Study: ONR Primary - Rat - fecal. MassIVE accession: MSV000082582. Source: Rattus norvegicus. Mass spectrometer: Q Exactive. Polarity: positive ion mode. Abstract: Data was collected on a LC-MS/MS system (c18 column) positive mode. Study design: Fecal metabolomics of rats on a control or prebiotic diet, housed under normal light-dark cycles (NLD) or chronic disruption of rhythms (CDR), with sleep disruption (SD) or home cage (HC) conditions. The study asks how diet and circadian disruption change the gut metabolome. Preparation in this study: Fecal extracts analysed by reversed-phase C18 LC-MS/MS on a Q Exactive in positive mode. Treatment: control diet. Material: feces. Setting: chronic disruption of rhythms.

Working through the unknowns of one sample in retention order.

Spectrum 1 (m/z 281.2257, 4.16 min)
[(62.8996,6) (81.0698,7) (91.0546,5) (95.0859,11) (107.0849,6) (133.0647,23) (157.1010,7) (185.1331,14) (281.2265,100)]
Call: Best ion formula, uncertain: C21H29+.
Peak assignments: 81.0698 = C6H9+; 91.0546 = C7H7+ loss of C14H22; 95.0859 = C7H11+ loss of C14H18; 107.0849 = C8H11+ loss of C13H18; 157.1010 = C12H13+ loss of C9H16; 185.1331 = C14H17+ loss of C7H12; 281.2265 = C21H29+ precursor
Ranked candidates for C21H32O2 [M+H-2H2O]+: 17% pregnenolone, CC(=O)C1CCC2C3CC=C4CC(O)CCC4(C)C3CCC12C; 83% other

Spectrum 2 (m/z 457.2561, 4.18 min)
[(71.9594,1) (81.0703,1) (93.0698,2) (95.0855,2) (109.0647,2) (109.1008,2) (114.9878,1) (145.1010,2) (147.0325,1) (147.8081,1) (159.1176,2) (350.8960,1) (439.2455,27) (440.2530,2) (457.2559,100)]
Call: Ion C25H38NaO6+, likely [M+Na]+ of C25H38O6; structure open. Class: Prenol lipids.
Peak assignments: 81.0703 = C6H9+; 93.0698 = C7H9+; 95.0855 = C7H11+; 109.0647 = C7H9O+; 109.1008 = C8H13+; 145.1010 = C11H13+; 159.1176 = C12H15+; 439.2455 = C25H36NaO5+ loss of H2O; 457.2559 = C25H38NaO6+ precursor

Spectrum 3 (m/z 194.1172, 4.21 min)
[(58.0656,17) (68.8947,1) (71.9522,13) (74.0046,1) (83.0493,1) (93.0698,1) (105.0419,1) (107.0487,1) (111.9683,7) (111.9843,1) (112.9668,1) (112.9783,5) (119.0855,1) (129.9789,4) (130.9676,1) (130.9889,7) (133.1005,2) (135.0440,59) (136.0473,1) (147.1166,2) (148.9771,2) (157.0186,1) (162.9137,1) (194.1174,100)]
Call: Ion C11H16NO2+, likely [M]+ of C11H16NO2; structure open.
Peak assignments: 58.0656 = C3H8N+ loss of C8H8O2; 135.0440 = C8H7O2+ loss of C3H9N; 194.1174 = C11H16NO2+ precursor
Ranked candidates for C11H16NO2 [M]+: 48% (4-carboxyphenyl)methyl-trimethylazanium, C[N+](C)(C)Cc1ccc(C(=O)O)cc1; 3% (3-carboxyphenyl)methyl-trimethylazanium, C[N+](C)(C)Cc1cccc(C(=O)O)c1; 49% other

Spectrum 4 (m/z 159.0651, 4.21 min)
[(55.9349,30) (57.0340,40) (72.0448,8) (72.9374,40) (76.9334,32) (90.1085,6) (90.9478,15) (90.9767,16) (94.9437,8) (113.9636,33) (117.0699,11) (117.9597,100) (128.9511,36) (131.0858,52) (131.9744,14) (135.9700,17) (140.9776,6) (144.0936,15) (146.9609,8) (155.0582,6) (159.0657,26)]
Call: Best ion formula, uncertain: C7H11O4+. A better scan would help confirm this.

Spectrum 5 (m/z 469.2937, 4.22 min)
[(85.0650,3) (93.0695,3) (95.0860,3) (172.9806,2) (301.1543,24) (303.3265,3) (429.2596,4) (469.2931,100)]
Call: Best ion formula, uncertain: C29H41O5+. A better scan would help confirm this.

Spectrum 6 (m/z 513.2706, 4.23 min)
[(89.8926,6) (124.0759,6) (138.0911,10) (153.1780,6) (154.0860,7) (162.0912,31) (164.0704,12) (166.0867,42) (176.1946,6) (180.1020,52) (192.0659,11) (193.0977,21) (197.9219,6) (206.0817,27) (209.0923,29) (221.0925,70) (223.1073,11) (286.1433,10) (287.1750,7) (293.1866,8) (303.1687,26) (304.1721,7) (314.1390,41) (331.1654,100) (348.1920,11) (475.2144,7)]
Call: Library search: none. Tentative formulas, best first: C27H37N4O6+ (97% of fragment height). Fragments with one fitting formula: 166.0867 C9H12NO2+, 154.0860 C8H12NO2+, 124.0759 C7H10NO+.

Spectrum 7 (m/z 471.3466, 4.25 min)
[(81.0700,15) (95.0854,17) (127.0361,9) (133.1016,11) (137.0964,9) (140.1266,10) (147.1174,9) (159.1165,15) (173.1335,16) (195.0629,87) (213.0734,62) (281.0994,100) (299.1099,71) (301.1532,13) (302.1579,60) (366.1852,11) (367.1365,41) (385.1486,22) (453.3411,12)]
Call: Best ion formula, uncertain: C30H47O4+. Some main peaks are unassigned, so the spectrum may be mixed.

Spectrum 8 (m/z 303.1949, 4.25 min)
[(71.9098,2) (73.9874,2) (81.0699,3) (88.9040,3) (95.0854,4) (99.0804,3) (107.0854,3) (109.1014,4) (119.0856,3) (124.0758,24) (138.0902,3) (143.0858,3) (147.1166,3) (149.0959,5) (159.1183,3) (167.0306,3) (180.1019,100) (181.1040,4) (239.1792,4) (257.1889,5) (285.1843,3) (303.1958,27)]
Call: Best ion formula, uncertain: C19H27O3+. Another ion of the same compound would help confirm this. Some main peaks are unassigned, so the spectrum may be mixed.
